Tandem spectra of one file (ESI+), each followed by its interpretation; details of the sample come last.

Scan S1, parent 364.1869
171.1138 : 100 (C8H15N2O2+)
166.0874 : 69 (C9H12NO2+)
70.0676 : 53
267.1348 : 36 (C13H19N2O4+ (loss of C5H7NO))
199.1081 : 26 (C9H15N2O3+)
120.0815 : 22 (C8H10N+)
249.1239 : 16 (C13H17N2O3+)
268.1386 : 11
172.1163 : 10
167.0880 : 9
364.1853 : 9 (C18H26N3O5+ (precursor))
153.1051 : 7
126.0920 : 7 (C7H12NO+)
181.0990 : 4 (C9H13N2O2+)
ID: [M+H]+ of C18H25N3O5; a weak lead is Pro-Thr-Phe, CC(O)C(NC(=O)C1CCCN1)C(=O)NC(Cc1ccccc1)C(=O)O or something close to it. Elutes at 169 s.
Candidates for C18H25N3O5 [M+H]+, with the chance of each: Pro-Thr-Phe, CC(O)C(NC(=O)C1CCCN1)C(=O)NC(Cc1ccccc1)C(=O)O (0.36) | something else (0.64)

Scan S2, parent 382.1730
382.1727 : 100 (C16H24N5O6+ (precursor))
220.1200 : 87 (C10H14N5O+)
148.0625 : 84 (C6H6N5+)
202.1093 : 17 (C10H12N5+)
221.1224 : 9
149.0647 : 6
160.0628 : 5 (C7H6N5+)
136.0623 : 5 (C5H6N5+)
203.1120 : 2
ID: [M+H]+ of C16H23N5O6; probably Zeatin-o-glucoside, CC(=CCNc1ncnc2nc[nH]c12)COC1OC(CO)C(O)C(O)C1O or a near isomer. Elutes at 19 s.
Candidates for C16H23N5O6 [M+H]+, with the chance of each: Zeatin-o-glucoside, CC(=CCNc1ncnc2nc[nH]c12)COC1OC(CO)C(O)C(O)C1O (0.78) | something else (0.22)

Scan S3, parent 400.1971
179.0709 : 100 (C10H11O3+)
341.1241 : 84 (C16H21O8+ (loss of C3H9N))
400.1978 : 33 (C19H30NO8+ (precursor))
107.0499 : 15 (C7H7O+)
342.1282 : 13
180.0732 : 11
238.1443 : 4
ID: Ion C19H30NO8+, likely [M]+ of C19H30NO8; structure open. Elutes at 25 s.
Candidates for C19H30NO8 [M]+, with the chance of each: C[N+](C)(C)CCOC(=O)Cc1ccc(OC2OC(CO)C(O)C(O)C2O)cc1 (in silico) (0.21) | something else (0.79)

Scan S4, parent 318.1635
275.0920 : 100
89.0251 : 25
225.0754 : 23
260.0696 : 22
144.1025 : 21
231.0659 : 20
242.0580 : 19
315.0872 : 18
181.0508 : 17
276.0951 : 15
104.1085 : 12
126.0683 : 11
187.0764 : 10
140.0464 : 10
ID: Fragments with one fitting formula: 104.1085 C5H14NO+. Elutes at 185 s.

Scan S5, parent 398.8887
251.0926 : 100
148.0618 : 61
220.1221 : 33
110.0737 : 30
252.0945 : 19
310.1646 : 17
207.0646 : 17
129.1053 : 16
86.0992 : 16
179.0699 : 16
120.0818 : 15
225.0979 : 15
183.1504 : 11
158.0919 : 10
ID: Fragments with one fitting formula: 120.0818 C8H10N+. Elutes at 200 s.

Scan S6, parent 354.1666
120.0817 : 100 (C8H10N+)
148.0606 : 18 (C5H10NO4+)
121.0860 : 17
189.0876 : 8 (C7H13N2O4+)
207.1097 : 8
218.1050 : 7
162.0907 : 6
121.0308 : 6
171.0782 : 6 (C7H11N2O3+)
236.1175 : 5
ID: [M+H]+ of C16H23N3O6; a weak lead is Phe-Ser-Thr, CC(O)C(NC(=O)C(CO)NC(=O)C(N)Cc1ccccc1)C(=O)O or something close to it. Likely class: Polypeptides. Elutes at 65 s.
Candidates for C16H23N3O6 [M+H]+, with the chance of each: Ser-Phe-Thr, CC(O)C(NC(=O)C(Cc1ccccc1)NC(=O)C(N)CO)C(=O)O (0.07) | Phe-Ser-Thr, CC(O)C(NC(=O)C(CO)NC(=O)C(N)Cc1ccccc1)C(=O)O (0.06) | something else (0.87)

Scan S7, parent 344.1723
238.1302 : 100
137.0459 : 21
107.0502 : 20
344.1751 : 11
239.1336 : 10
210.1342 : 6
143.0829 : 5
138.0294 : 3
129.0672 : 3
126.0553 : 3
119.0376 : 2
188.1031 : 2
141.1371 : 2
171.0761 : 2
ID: Fragments with one fitting formula: 107.0502 C7H7O+. Elutes at 50 s.

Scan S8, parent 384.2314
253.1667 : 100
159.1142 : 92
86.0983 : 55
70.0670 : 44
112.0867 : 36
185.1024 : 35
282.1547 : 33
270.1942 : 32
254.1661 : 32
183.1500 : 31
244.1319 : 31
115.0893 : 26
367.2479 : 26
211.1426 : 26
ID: Unknown. Elutes at 195 s.

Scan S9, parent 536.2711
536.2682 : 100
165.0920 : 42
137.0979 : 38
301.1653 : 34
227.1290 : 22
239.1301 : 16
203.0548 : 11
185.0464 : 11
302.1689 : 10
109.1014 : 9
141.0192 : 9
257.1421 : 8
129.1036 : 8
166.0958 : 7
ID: Fragments with one fitting formula: 129.1036 C6H13N2O+, 109.1014 C8H13+. Elutes at 207 s.

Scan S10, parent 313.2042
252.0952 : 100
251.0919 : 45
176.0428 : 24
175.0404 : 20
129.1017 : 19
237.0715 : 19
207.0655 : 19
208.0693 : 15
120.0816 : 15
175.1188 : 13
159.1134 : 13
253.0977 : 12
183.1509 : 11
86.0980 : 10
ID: Fragments with one fitting formula: 120.0816 C8H10N+. Elutes at 202 s.

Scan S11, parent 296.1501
237.0764 : 100 (C12H13O5+ (loss of C3H9N))
193.0506 : 39 (C10H9O4+)
161.0238 : 32 (C9H5O3+)
133.0293 : 21 (C8H5O2+)
238.0795 : 12
222.0520 : 7
162.0276 : 4
165.0557 : 3
178.0274 : 2
194.0530 : 2
ID: Tentatively COc1cc(C=CC(=O)OCC[N+](C)(C)C)cc(O)c1O (C15H22NO5, [M]+). Elutes at 96 s.
Candidates for C15H22NO5 [M]+, with the chance of each: COc1cc(C=CC(=O)OCC[N+](C)(C)C)cc(O)c1O (0.68) | something else (0.32)

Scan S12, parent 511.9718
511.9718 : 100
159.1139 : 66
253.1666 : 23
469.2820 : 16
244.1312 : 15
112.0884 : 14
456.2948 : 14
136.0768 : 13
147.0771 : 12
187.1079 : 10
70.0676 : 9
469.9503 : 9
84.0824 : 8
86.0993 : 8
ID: Fragments with one fitting formula: 147.0771 C5H11N2O3+, 136.0768 C8H10NO+. Elutes at 197 s.

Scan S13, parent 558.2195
558.2197 : 100 (C25H36NO13+ (precursor))
382.1726 : 45 (C15H28NO10+)
148.0623 : 35
220.1198 : 30 (C9H18NO5+)
177.0549 : 17 (C10H9O3+)
202.1102 : 12
383.1735 : 10
129.1042 : 3
221.1203 : 3
149.0641 : 3
86.0982 : 3
136.0753 : 3
145.0303 : 2
178.0564 : 2
ID: Ion formula probably C25H36NO13+. A better scan would help confirm this. Elutes at 206 s.

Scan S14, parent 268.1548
209.0818 : 100 (C11H13O4+ (loss of C3H9N))
165.0565 : 91 (C9H9O3+)
210.0862 : 14
166.0585 : 14
154.0268 : 5
126.0339 : 5
ID: Ion formula probably C14H22NO4+. Elutes at 168 s.

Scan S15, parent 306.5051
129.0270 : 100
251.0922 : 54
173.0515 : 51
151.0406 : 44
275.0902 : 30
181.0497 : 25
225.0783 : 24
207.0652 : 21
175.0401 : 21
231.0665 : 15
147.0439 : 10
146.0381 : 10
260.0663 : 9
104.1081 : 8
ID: Fragments with one fitting formula: 104.1081 C5H14NO+. Elutes at 205 s.

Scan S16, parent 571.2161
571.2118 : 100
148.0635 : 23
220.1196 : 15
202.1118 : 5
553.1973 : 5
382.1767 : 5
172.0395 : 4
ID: Tentative formulas, best first: C25H35N2O13+ (score 0.11, explains 87%). Elutes at 109 s.

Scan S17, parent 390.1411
152.0574 : 100 (C5H6N5O+)
164.0575 : 69 (C6H6N5O+)
258.0986 : 68
107.0504 : 30 (C7H7O+)
259.1032 : 8
135.0313 : 6 (C5H3N4O+)
165.0609 : 6
153.0547 : 5 (C8H9O3+)
108.0524 : 4
ID: Tentatively O=c1[nH]c(NCc2ccc(O)cc2)nc2c1ncn2C1OC(CO)C(O)C1O (C17H19N5O6, [M+H]+). Elutes at 144 s.
Candidates for C17H19N5O6 [M+H]+, with the chance of each: O=c1[nH]c(NCc2ccc(O)cc2)nc2c1ncn2C1OC(CO)C(O)C1O (0.68) | something else (0.32)

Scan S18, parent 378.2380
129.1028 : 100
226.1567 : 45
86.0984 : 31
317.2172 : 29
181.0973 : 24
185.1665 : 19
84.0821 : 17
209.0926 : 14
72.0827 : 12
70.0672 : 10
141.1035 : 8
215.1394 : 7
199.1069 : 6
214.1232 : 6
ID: Fragments with one fitting formula: 141.1035 C7H13N2O+, 84.0821 C5H10N+. Elutes at 208 s.

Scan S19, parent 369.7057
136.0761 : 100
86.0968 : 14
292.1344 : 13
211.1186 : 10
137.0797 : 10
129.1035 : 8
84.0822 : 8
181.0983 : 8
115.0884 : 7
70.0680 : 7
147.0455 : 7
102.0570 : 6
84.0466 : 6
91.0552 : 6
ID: Fragments with one fitting formula: 129.1035 C6H13N2O+, 91.0552 C7H7+, 86.0968 C5H12N+, 84.0822 C5H10N+. Elutes at 190 s.

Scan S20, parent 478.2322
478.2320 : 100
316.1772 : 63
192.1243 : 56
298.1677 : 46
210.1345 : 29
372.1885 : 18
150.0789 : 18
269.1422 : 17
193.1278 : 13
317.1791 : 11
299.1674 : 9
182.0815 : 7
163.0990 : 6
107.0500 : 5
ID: Precursor loses C6H12O6 to 298.1677. Fragments with one fitting formula: 107.0500 C7H7O+. Elutes at 110 s.

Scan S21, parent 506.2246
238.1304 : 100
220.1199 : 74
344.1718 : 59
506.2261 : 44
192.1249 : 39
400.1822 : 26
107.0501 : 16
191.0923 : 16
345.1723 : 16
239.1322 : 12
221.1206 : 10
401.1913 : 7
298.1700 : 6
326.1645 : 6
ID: Precursor loses C6H10O5 to 344.1718. Tentative formulas, best first: C22H36NO12+ (score 0.71, explains 91%); C26H36NO7S+ (score 0.09, explains 97%). Under C22H36NO12+: fragments: 400.1822 C15H30NO11+, 344.1718 C16H26NO7+, 238.1304 C9H20NO6+, 220.1199 C9H18NO5+, 192.1249 C8H18NO4+, 191.0923 C8H15O5+, 107.0501 C7H7O+. Elutes at 38 s.

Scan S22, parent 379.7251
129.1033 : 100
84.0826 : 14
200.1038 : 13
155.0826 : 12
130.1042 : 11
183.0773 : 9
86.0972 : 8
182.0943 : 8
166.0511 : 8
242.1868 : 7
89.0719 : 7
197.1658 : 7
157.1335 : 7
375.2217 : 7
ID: Fragments with one fitting formula: 129.1033 C6H13N2O+, 89.0719 C3H9N2O+, 86.0972 C5H12N+. Elutes at 193 s.

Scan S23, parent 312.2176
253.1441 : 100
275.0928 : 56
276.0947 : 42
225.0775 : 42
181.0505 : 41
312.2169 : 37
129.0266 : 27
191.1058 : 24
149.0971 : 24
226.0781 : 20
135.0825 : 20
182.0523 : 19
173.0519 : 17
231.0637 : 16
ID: Ion formula probably C17H30NO4+. Some main peaks are unassigned, so the spectrum may be mixed. Elutes at 156 s.

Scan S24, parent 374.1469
136.0631 : 100 (C5H6N5+)
107.0505 : 42 (C7H7O+)
268.1044 : 14 (C10H14N5O4+)
137.0670 : 5
269.1105 : 3
247.9310 : 3
ID: Ion C17H20N5O5+, likely [M+H]+ of C17H19N5O5; structure open. Likely class: Purine nucleosides. Elutes at 32 s.
Candidates for C17H19N5O5 [M+H]+, with the chance of each: N6-(4-Hydroxybenzyl)-adenosine, OCC1OC(n2cnc3c(NCc4ccc(O)cc4)ncnc32)C(O)C1O (0.30) | something else (0.70)

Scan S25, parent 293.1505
148.0399 : 100 (C8H6NO2+)
87.0459 : 20
146.0611 : 12 (C9H8NO+)
293.1501 : 11 (C15H21N2O4+ (precursor))
149.0430 : 7
146.1187 : 6 (C7H16NO2+)
216.0667 : 6 (C12H10NO3+ (loss of C3H11NO))
234.0773 : 5 (C12H12NO4+ (loss of C3H9N))
172.0403 : 3
ID: Ion C15H21N2O4+, likely [M]+ of C15H21N2O4; structure open. Elutes at 27 s.
Candidates for C15H21N2O4 [M]+, with the chance of each: C[N+](C)(C)CCOC(=O)CC1(O)C(=O)Nc2ccccc21 (in silico) (0.22) | something else (0.78)

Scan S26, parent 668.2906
251.0917 : 100 (C13H15O5+)
668.2906 : 20 (C32H46NO14+ (precursor))
590.2806 : 19
252.0974 : 14
609.2163 : 9
591.2847 : 4
ID: Ion formula probably C32H46NO14+. Elutes at 199 s.
Candidates for C32H42O14 [M+NH4]+, with the chance of each: COc1cc(C=CC(=O)OCCOCCOCCOCCOCCOC(=O)C=Cc2cc(OC)c(O)c(OC)c2)cc(OC)c1O (in silico) (0.20) | something else (0.80)

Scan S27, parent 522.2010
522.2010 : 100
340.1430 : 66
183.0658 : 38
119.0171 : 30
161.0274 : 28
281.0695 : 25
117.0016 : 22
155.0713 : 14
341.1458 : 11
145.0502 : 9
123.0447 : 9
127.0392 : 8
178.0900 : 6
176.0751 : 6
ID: Tentative formulas, best first: C22H36NO11S+ (score 0.15, explains 95%). Elutes at 20 s.

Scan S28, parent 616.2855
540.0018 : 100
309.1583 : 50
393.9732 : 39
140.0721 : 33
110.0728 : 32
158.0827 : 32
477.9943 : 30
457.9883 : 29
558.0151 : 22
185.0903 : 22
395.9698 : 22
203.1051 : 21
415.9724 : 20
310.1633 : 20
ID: Fragments with one fitting formula: 158.0827 C7H12NO3+, 140.0721 C7H10NO2+. Elutes at 194 s.

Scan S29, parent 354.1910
221.0808 : 100 (C12H13O4+)
295.1180 : 26 (C15H19O6+ (loss of C3H9N))
177.0572 : 15 (C13H7N+•)
145.0284 : 7 (C9H5O2+)
222.0872 : 6
206.0607 : 5
178.0600 : 3
296.1194 : 3
ID: Ion C18H28NO6+, likely [M]+ of C18H28NO6; structure open. Likely class: Cinnamic acids and derivatives. Elutes at 145 s.

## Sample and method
Source given for the study: food metagenome
MS platform: maXis
Material: food
Extract: ethanol-water
Method: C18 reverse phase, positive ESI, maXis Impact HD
Study: GFOP - Food - Plate1-26;28
Repository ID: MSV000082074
